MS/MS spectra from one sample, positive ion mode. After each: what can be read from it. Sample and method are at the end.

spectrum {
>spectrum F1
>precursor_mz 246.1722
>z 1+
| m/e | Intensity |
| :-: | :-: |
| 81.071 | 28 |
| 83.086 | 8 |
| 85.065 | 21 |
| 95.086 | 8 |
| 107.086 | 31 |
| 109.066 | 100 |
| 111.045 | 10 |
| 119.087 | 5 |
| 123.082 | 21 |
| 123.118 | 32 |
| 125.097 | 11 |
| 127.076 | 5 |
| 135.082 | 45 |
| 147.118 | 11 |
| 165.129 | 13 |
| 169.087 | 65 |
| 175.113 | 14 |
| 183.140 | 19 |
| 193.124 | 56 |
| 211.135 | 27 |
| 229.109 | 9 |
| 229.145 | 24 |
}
Best ion formula, uncertain: C12H24NO4+. This ion alone may not settle the call. Retention 4.8 min.

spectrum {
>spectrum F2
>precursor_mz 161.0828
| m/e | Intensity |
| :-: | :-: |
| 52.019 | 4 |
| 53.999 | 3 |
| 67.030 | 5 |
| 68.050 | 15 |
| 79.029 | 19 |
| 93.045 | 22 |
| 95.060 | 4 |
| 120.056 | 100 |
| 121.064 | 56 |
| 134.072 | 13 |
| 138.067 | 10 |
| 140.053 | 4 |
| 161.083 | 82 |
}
Best ion formula, uncertain: C8H9N4+. A better scan would help confirm this. Retention 9.5 min.

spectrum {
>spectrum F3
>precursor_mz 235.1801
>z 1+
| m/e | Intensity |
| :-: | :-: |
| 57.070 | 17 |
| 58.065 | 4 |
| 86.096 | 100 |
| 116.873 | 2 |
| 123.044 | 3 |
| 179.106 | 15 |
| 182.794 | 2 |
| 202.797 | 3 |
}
Best ion formula, uncertain: C14H23N2O+. A better scan would help confirm this. Retention 7.4 min.

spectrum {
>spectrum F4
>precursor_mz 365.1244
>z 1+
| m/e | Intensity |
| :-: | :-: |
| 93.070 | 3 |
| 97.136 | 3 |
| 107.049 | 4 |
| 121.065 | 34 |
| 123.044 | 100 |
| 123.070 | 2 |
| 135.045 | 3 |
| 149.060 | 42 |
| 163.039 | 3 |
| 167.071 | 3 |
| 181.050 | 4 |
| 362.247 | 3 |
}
Best ion formula, uncertain: C18H21O8+. This ion alone may not settle the call. Retention 3.2 min.

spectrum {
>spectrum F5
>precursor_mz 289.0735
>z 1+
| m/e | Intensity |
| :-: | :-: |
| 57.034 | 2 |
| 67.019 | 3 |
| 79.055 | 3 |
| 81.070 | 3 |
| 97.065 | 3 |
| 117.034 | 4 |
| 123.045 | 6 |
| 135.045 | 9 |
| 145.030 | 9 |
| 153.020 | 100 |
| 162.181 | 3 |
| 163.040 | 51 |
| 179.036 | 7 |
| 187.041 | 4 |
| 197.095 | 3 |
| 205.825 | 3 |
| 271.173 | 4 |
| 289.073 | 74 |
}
Fragments: 179.036 C9H7O4+, 163.040 C9H7O3+, 153.020 C7H5O4+, 145.030 C9H5O2+, 135.045 C8H7O2+, 123.045 C7H7O2+. Likely Eriodictyol, O=C1CC(c2ccc(O)c(O)c2)Oc2cc(O)cc(O)c21 or a close isomer (C15H12O6, [M+H]+). Likely class: Linear 1,3-diarylpropanoids. Retention 4.9 min.
Candidates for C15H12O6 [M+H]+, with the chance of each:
- Eriodictyol, O=C1CC(c2ccc(O)c(O)c2)Oc2cc(O)cc(O)c21: 0.46
- 2',3,4,4',6'-pentahydroxychalcone, O=C(C=Cc1ccc(O)c(O)c1)c1c(O)cc(O)cc1O: 0.22
- something else: 0.32

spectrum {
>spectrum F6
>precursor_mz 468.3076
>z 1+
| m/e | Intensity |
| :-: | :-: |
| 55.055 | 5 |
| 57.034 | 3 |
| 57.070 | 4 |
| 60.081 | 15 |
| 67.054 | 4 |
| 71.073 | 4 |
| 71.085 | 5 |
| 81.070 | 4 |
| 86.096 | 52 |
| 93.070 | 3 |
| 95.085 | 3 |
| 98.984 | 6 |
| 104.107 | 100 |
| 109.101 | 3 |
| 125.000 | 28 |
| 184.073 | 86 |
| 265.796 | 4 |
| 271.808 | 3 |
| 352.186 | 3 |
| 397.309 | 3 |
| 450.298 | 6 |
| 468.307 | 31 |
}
Best ion formula, uncertain: C22H47NO7P+. A better scan would help confirm this. Retention 7.0 min.

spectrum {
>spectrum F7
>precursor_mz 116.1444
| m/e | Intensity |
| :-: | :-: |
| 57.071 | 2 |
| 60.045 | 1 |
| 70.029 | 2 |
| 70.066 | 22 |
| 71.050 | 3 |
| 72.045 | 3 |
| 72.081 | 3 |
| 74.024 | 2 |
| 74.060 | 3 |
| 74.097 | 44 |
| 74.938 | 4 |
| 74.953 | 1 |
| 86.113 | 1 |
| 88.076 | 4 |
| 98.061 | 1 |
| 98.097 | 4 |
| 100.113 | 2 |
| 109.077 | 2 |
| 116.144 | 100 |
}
Best ion formula, uncertain: C7H18N+. Likely class: Organonitrogen compounds. Retention 1.2 min.
Candidates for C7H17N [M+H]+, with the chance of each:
- hexan-2-yl(methanidyl)azanium, [CH2-][NH2+]C(C)CCCC: 0.04
- CCCN(CC)CC: 0.04
- N-methyl-N-propan-2-ylpropan-1-amine, CCCN(C)C(C)C: 0.03
- something else: 0.89

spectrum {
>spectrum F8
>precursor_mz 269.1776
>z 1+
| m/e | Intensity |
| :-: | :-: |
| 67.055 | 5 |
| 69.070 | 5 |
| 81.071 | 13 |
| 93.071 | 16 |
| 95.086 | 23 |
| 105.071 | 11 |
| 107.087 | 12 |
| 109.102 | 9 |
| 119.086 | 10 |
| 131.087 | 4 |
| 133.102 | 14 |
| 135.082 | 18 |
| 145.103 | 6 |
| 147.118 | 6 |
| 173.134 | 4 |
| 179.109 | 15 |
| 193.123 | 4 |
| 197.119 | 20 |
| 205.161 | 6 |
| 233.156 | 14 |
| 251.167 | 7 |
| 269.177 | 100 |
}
C15H25O4+; most likely C15H24O4 as [M+H]+. No structure assigned. Retention 4.2 min.

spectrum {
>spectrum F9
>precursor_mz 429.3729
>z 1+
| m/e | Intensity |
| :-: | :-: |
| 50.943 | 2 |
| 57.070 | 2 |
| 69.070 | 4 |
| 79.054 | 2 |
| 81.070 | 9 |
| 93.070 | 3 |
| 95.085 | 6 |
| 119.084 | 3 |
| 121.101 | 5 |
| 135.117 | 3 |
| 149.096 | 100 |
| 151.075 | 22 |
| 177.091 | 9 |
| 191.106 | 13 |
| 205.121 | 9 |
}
The ion is C29H49O2+. A better scan would help confirm this. Retention 7.9 min.
Candidates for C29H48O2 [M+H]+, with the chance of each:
- CC(=CCCC1(C)CCc2c(C)c(O)c(C)c(C)c2O1)CCCC(C)CCCC(C)C: 0.26
- CCC(C)=CCCC(C)CCCC(C)CCCC1(C)CCc2cc(O)c(C)c(C)c2O1: 0.03
- Cc1c(C)c2c(c(C)c1O)CCC(C)(CCCC(C)CCCC(C)CCC1CC1C)O2: 0.03
- something else: 0.68

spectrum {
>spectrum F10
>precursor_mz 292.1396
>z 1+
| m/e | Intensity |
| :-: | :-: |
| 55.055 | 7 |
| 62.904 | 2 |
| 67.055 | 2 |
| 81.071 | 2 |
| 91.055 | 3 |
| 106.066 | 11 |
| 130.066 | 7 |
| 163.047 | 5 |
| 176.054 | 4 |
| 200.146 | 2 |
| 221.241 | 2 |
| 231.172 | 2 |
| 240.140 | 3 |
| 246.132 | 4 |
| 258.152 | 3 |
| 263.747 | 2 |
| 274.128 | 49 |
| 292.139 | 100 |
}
Best ion formula, uncertain: C16H22NO2S+. A better scan would help confirm this. Retention 6.4 min.

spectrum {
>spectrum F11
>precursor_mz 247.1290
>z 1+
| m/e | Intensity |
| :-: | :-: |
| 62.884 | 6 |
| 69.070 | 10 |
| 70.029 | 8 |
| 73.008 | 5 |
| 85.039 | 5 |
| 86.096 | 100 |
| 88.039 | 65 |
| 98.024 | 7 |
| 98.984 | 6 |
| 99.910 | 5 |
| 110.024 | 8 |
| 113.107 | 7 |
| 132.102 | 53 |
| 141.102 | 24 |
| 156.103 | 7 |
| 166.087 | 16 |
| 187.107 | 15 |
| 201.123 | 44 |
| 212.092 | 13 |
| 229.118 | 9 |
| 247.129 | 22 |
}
[M+H]+ of C10H18N2O5; a weak lead is aspartylleucine, CC(C)CC(NC(=O)C(N)CC(=O)O)C(=O)O or something close to it. Likely class: Carboxylic acids and derivatives. Retention 2.5 min.
Candidates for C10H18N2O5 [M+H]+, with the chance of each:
- aspartylleucine, CC(C)CC(NC(=O)C(N)CC(=O)O)C(=O)O: 0.66
- Asp-Ile, CCC(C)C(NC(=O)C(N)CC(=O)O)C(=O)O: 0.08
- something else: 0.26

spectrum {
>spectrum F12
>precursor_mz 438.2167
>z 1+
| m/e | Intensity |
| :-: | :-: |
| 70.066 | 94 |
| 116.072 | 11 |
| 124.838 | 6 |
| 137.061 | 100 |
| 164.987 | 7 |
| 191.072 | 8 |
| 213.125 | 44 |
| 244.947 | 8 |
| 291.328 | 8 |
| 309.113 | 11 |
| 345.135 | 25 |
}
Best ion formula, uncertain: C22H32NO8+. A better scan would help confirm this. Retention 3.9 min.

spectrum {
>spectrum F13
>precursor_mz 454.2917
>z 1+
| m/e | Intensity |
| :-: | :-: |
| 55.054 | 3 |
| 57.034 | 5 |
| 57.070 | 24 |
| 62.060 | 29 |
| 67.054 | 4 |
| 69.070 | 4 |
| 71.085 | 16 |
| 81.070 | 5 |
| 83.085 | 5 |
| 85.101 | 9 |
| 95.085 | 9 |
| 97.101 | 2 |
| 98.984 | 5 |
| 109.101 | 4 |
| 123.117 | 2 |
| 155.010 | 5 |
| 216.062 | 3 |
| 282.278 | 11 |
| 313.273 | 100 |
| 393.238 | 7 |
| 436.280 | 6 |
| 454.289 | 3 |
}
Likely the lipid LPE 16:0 (C21H44NO7P, [M+H]+). A better scan would help confirm this. Retention 7.6 min.

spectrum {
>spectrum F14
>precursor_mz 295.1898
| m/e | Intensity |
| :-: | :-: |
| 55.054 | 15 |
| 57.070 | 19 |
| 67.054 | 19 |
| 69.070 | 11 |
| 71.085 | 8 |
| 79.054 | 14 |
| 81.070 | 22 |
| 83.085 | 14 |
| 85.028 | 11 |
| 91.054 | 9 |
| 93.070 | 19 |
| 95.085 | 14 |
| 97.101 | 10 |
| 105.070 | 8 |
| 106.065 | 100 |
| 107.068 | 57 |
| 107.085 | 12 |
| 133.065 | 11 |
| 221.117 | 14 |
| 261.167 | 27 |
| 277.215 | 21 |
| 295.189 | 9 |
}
Best ion formula, uncertain: C15H28NaO4+. This ion alone may not settle the call. Retention 6.8 min.

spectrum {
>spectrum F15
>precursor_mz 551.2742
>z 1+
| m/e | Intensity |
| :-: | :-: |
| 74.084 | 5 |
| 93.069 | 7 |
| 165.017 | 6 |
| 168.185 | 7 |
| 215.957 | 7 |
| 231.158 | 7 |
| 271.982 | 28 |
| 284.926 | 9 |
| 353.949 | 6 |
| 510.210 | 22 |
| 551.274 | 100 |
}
Best ion formula, uncertain: C31H44KO6+. This ion alone may not settle the call. Retention 7.7 min.

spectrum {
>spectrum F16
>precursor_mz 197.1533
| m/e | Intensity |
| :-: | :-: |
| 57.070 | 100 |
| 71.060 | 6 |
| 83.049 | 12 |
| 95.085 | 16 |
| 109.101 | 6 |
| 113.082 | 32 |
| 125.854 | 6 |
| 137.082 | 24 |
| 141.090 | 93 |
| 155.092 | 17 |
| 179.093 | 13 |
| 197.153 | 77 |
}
Best ion formula, uncertain: C12H21O2+. A better scan would help confirm this. Retention 7.1 min.
Candidates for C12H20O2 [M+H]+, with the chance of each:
- 2-tert-butyl-5,5-dimethylcyclohexane-1,3-dione, CC1(C)CC(=O)C(C(C)(C)C)C(=O)C1: 0.24
- 5,5-dimethyl-3-(2-methylpropoxy)cyclohex-2-en-1-one, CC(C)COC1=CC(=O)CC(C)(C)C1: 0.03
- something else: 0.73

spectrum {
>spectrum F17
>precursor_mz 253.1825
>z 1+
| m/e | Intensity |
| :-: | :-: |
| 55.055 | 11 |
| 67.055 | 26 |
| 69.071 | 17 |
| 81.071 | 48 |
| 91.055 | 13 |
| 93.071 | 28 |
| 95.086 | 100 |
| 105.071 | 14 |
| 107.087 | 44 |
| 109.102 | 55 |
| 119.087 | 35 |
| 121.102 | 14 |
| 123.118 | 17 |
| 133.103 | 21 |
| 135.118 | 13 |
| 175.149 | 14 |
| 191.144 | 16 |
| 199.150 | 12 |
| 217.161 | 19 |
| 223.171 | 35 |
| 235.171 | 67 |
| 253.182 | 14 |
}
C15H25O3+; most likely C15H24O3 as [M+H]+. No structure assigned. Retention 4.1 min.

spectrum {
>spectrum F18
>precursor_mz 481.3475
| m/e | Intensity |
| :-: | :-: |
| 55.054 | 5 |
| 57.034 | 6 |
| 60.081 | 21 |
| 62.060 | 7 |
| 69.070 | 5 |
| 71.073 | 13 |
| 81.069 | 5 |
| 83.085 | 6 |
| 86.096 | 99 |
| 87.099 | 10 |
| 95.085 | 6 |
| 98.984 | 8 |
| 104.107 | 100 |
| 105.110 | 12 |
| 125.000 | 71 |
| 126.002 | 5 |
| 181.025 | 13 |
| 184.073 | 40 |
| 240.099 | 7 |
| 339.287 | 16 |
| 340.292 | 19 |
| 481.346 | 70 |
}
C24H51NO6P+; most likely C24H50NO6P as [M+H]+. No structure assigned. What was isolated is the M+1 isotope of that ion. Retention 7.8 min.

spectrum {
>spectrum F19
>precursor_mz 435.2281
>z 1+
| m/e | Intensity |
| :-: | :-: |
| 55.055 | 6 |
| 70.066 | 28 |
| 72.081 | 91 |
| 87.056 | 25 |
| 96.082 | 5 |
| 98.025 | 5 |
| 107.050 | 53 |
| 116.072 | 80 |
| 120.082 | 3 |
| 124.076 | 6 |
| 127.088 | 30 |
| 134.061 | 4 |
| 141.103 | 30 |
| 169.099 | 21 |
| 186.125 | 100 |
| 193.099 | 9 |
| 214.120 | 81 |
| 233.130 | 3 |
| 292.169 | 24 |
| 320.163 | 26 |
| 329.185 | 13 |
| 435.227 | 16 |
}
C21H31N4O6+; most likely C21H30N4O6 as [M+H]+. No structure assigned. A better scan would help confirm this. Retention 4.2 min.

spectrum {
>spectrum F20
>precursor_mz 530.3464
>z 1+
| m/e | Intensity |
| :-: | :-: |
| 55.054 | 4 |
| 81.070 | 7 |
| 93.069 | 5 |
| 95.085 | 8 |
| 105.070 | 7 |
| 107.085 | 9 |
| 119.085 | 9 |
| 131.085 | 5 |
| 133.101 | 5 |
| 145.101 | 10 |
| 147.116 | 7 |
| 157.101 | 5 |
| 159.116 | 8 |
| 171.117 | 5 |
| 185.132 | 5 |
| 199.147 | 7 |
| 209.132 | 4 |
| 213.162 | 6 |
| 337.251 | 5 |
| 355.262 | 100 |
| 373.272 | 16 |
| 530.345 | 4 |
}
[M+NH4]+ of C31H44O6; a weak lead is CC(CCC(=O)O)C1CCC2C3C(O)CC4CC(OC(=O)c5ccccc5)CCC4(C)C3CC(O)C12C or something close to it. Likely class: Steroids and steroid derivatives. Retention 7.6 min.
Candidates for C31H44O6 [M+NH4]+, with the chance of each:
- CC(CCC(=O)O)C1CCC2C3C(O)CC4CC(OC(=O)c5ccccc5)CCC4(C)C3CC(O)C12C: 0.40
- CC(CCC(=O)Oc1cccc(C=O)c1)C1CCC2C3C(O)CC4CC(O)CCC4(C)C3CC(O)C12C: 0.07
- CC(CCC(=O)O)C1CCC2C3C(O)CC4CC(O)CCC4(C)C3CC(OC(=O)c3ccccc3)C12C (in silico): 0.04
- something else: 0.49

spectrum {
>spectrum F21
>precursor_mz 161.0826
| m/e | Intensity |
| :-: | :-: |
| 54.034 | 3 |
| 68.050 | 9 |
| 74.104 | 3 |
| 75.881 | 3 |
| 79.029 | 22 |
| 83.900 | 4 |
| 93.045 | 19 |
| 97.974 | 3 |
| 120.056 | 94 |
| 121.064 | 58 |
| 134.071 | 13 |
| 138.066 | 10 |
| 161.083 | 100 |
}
The ion is C8H9N4+. A better scan would help confirm this. Retention 10.0 min.

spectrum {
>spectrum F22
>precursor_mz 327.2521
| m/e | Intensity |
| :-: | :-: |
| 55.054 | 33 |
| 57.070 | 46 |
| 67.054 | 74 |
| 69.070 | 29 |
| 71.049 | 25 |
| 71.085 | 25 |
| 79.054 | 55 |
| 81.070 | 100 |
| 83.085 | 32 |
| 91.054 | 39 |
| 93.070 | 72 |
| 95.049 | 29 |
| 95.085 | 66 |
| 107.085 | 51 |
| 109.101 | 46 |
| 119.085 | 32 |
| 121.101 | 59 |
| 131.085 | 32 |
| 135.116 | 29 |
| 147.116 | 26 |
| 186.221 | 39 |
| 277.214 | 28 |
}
Main product ions: 95.085 C7H11+, 93.070 C7H9+, 81.070 C6H9+, 67.054 C5H7+. C19H35O4+; most likely C19H34O4 as [M+H]+. No structure assigned. Retention 7.3 min.

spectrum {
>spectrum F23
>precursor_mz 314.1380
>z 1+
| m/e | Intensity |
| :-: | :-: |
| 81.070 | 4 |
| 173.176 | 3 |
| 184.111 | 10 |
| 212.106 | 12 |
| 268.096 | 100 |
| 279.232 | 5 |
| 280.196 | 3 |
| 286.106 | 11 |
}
[M+H]+ of C18H19NO4; best candidate, uncertain: Coumarin 314, CCOC(=O)c1cc2cc3c4c(c2oc1=O)CCCN4CCC3. Retention 7.9 min.
Candidates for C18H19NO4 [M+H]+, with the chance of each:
- Coumarin 314, CCOC(=O)c1cc2cc3c4c(c2oc1=O)CCCN4CCC3: 0.52
- something else: 0.48

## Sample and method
Sample origin: Mus musculus
Mass spectrometer: Q Exactive
Title: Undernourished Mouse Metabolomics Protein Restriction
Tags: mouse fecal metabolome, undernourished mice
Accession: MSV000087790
